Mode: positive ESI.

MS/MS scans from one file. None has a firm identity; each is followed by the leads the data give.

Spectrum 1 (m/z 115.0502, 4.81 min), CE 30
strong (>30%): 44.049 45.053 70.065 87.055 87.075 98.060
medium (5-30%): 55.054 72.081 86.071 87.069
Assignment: C4H7N2O2+; most likely C4H6N2O2 as [M+H]+. No structure assigned.

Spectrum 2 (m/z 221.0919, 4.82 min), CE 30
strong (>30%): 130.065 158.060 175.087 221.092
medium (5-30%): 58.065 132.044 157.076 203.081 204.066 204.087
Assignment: Tentatively Oxindolylalanine, NC(CC1C(=O)Nc2ccccc21)C(=O)O (C11H12N2O3, [M+H]+). Likely class: Indoles and derivatives.
Candidates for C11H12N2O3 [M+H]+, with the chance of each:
  Oxindolylalanine, NC(CC1C(=O)Nc2ccccc21)C(=O)O 64%
  O=C(O)C1CC2c3ccccc3NOC2N1 4%
  2-(3-amino-2-oxo-3,4-dihydro-1H-quinolin-4-yl)acetic acid, NC1C(=O)Nc2ccccc2C1CC(=O)O 4%
  O=C(O)C1CC2(O)c3ccccc3NC2N1 3%
  other 25%
Fragment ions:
  m/z 58.065 C3H8N+
  m/z 130.065 C9H8N+ (loss of C2H5NO3)
  m/z 132.044 C8H6NO+ (loss of C3H7NO2)
  m/z 157.076 C10H9N2+ (loss of CH2O2 + H2O)
  m/z 158.060 C10H8NO+ (loss of CH5NO2)
  m/z 175.087 C10H11N2O+ (loss of CH2O2)
  m/z 203.081 C11H11N2O2+ (loss of H2O)
  m/z 204.066 C11H10NO3+ (loss of NH3)
  m/z 221.092 C11H13N2O3+ precursor

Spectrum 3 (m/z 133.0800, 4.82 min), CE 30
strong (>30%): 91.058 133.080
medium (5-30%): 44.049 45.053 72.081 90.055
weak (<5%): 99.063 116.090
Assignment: By mass alone: 72.081 C4H10N+, 44.049 C2H6N+.

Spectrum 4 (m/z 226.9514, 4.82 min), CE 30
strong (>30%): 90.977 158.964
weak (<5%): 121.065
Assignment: Reads as salt cluster ion (C3HO4F3Na3+).

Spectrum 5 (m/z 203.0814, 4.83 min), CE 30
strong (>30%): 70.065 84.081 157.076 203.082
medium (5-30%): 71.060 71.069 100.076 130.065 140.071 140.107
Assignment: Tentative composition C11H11N2O2+.

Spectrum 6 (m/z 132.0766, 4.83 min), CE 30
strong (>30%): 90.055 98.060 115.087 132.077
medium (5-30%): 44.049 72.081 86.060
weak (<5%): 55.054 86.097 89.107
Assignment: Tentative composition C4H10N3O2+. Another ion of the same compound would help confirm this.

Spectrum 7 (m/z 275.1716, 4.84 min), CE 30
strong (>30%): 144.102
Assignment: Tentative composition C11H23N4O4+. A better scan would help confirm this.
Fragment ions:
  m/z 144.102 C7H14NO2+

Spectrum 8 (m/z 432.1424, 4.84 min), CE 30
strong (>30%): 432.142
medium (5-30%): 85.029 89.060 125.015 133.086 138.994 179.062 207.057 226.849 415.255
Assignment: By mass alone: 133.086 C6H13O3+, 89.060 C4H9O2+, 85.029 C4H5O2+. Possible markers: 133.086 (polyethylene glycol unit), 89.060 (polyethylene glycol unit).

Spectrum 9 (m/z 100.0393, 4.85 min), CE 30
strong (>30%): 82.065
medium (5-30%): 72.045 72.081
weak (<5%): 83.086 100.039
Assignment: Tentative composition C4H6NO2+.

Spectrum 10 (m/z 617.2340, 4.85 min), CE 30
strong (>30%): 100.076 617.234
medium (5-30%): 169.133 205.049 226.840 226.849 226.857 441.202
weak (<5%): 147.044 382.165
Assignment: Candidate ion formulas, none certain: C30H37N2O12+, score 0.23. Mass differences fit C6H8O6 to 441.202. By mass alone: 169.133 C9H17N2O+, 100.076 C5H10NO+.

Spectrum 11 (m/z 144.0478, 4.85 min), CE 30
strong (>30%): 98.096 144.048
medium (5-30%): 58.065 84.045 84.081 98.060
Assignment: C6H10NOS+; most likely C6H9NOS as [M+H]+. No structure assigned.
Fragment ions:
  m/z 58.065 C3H8N+ (loss of C3H2OS)
  m/z 84.045 C4H6NO+ (loss of C2H4S)
  m/z 84.081 C5H10N+ (loss of COS)
  m/z 98.060 C5H8NO+ (loss of CH2S)
  m/z 144.048 C6H10NOS+ precursor

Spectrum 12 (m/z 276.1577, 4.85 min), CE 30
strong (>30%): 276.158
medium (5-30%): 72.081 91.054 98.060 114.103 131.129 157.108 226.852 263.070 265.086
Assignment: By mass alone: 157.108 C6H13N4O+, 131.129 C5H15N4+, 114.103 C5H12N3+, 98.060 C5H8NO+, 91.054 C7H7+, 72.081 C4H10N+. Possible markers: 91.054 (benzyl or tropylium).

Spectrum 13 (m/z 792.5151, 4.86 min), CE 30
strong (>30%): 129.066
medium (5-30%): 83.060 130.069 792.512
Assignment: By mass alone: 129.066 C5H9N2O2+, 83.060 C4H7N2+.

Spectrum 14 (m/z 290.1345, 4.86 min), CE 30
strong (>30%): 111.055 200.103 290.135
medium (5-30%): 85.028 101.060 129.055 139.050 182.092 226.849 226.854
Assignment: Tentative composition C11H20N3O6+.
Fragment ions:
  m/z 85.028 C4H5O2+
  m/z 101.060 C5H9O2+
  m/z 111.055 C5H7N2O+
  m/z 129.055 C6H9O3+
  m/z 139.050 C6H7N2O2+
  m/z 182.092 C8H12N3O2+
  m/z 200.103 C8H14N3O3+ (loss of C3H6O3)
  m/z 290.135 C11H20N3O6+ precursor

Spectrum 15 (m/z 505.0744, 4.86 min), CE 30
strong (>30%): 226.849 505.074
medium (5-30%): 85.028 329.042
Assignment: C21H22KO12+; most likely C21H22O12 as [M+K]+. No structure assigned. Likely class: Flavonoids. Another ion of the same compound would help confirm this.
Fragment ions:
  m/z 85.028 C4H5O2+
  m/z 329.042 C15H14KO6+
  m/z 505.074 C21H22KO12+ precursor

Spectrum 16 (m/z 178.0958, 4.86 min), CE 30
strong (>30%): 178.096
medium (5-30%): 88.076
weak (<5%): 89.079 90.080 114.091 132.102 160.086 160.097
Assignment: Mass differences fit H2O to 160.086. By mass alone: 132.102 C6H14NO2+, 114.091 C6H12NO+, 88.076 C4H10NO+.

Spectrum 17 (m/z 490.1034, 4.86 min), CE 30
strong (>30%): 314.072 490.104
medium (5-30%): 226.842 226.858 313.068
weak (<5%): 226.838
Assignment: Ion formula C21H22NaO12+; adduct and structure open. The selected precursor is its M+1 isotope peak.

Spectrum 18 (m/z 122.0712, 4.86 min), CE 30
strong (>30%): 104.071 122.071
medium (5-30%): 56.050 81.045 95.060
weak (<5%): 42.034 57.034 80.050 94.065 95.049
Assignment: Mass differences fit HCN to 95.060. By mass alone: 95.060 C5H7N2+, 94.065 C6H8N+, 81.045 C4H5N2+, 57.034 C3H5O+, 42.034 C2H4N+.

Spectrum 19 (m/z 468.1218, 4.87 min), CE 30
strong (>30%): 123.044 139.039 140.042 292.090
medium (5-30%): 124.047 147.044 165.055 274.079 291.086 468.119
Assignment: [M+H]+ of C21H22O12; a weak lead is Epicatechin-7-glucuronide, O=C(O)C1OC(Oc2cc(O)c3c(c2)OC(c2ccc(O)c(O)c2)C(O)C3)C(O)C(O)C1O or something close to it. Likely class: Flavonoids. The selected precursor is its M+1 isotope peak.

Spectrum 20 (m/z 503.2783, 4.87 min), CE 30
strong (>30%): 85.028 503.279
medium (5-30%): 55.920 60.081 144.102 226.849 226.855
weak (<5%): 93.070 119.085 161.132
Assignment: By mass alone: 161.132 C12H17+, 144.102 C7H14NO2+, 119.085 C9H11+, 93.070 C7H9+, 85.028 C4H5O2+, 60.081 C3H10N+. Possible markers: 85.028 (the acylcarnitine marker).

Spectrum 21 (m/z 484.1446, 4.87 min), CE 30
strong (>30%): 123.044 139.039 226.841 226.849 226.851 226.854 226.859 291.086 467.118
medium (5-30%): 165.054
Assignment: C21H26NO12+; most likely C21H22O12 as [M+NH4]+. No structure assigned. Some main peaks are unassigned, so the spectrum may be mixed.

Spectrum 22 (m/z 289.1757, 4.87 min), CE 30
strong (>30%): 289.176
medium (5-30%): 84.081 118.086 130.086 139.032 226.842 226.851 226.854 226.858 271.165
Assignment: C13H25N2O5+; most likely C13H24N2O5 as [M+H]+. No structure assigned. Likely class: Carboxylic acids and derivatives.
Fragment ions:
  m/z 84.081 C5H10N+
  m/z 118.086 C5H12NO2+
  m/z 130.086 C6H12NO2+
  m/z 271.165 C13H23N2O4+ (loss of H2O)
  m/z 289.176 C13H25N2O5+ precursor

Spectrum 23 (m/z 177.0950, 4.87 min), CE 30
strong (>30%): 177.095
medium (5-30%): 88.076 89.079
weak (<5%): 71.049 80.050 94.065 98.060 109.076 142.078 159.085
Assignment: C7H14NO4+; most likely C7H13NO4 as [M+H]+. No structure assigned. The selected precursor is its M+1 isotope peak.

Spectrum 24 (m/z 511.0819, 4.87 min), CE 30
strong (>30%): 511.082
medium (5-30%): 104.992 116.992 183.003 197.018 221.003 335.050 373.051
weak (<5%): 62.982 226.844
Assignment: Mass differences fit C6H8O6 to 335.050.

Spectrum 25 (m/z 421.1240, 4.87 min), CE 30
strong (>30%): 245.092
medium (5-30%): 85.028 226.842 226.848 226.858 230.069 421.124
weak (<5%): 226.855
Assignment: Tentative composition C19H21N2O9+.
Fragment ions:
  m/z 85.028 C4H5O2+
  m/z 230.069 C12H10N2O3+•
  m/z 245.092 C13H13N2O3+
  m/z 421.124 C19H21N2O9+ precursor

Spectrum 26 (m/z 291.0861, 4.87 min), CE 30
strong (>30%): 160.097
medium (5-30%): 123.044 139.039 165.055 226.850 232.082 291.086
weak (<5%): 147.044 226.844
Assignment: Ion formula C15H15O6+; adduct and structure open. Some main peaks are unassigned, so the spectrum may be mixed.

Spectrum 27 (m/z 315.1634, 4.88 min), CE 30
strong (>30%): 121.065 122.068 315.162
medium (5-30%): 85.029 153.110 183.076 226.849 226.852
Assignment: Tentative composition C15H24NO6+. The selected precursor is its M+1 isotope peak.

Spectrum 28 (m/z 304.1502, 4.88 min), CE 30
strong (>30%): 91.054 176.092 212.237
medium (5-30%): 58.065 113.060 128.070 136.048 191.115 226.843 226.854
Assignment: Tentative composition C12H22N3O6+. This spectrum alone may not be enough to confirm it.
Candidates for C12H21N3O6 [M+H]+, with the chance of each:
  Val-Glu-Gly, CC(C)C(N)C(=O)NC(CCC(=O)O)C(=O)NCC(=O)O 41%
  other 59%
Fragment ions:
  m/z 58.065 C3H8N+
  m/z 91.054 C7H7+
  m/z 113.060 C6H9O2+
  m/z 128.070 C6H10NO2+
  m/z 176.092 C7H14NO4+

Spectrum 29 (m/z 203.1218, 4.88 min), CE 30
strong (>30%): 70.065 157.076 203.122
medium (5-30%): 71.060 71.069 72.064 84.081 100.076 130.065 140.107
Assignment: Ion formula C8H16N3O3+; adduct and structure open. Likely class: Carboxylic acids and derivatives. The selected precursor is its M+1 isotope peak.

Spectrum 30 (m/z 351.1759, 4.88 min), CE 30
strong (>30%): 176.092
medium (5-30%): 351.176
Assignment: The ion at 176.092 would be the monomer if this is a proton-bound dimer. Candidate ion formulas, none certain: C14H27N2O8+, score 0.73. The first would be C14H26N2O8 as [M+H]+.

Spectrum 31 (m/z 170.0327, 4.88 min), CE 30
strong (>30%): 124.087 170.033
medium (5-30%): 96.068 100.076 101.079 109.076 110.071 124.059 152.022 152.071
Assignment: Mass differences fit H2O to 152.022.

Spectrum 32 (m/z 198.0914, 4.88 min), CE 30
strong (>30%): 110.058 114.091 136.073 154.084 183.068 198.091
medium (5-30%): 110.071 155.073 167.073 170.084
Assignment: No annotation.

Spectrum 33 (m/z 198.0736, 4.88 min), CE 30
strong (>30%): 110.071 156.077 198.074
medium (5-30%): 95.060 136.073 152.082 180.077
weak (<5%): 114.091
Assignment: C7H13NNaO4+; most likely C7H13NO4 as [M+Na]+. No structure assigned.

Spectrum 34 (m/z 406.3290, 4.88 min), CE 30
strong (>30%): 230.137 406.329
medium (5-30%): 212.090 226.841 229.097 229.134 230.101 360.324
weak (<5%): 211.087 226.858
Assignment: Mass differences fit CH2O2 to 360.324.
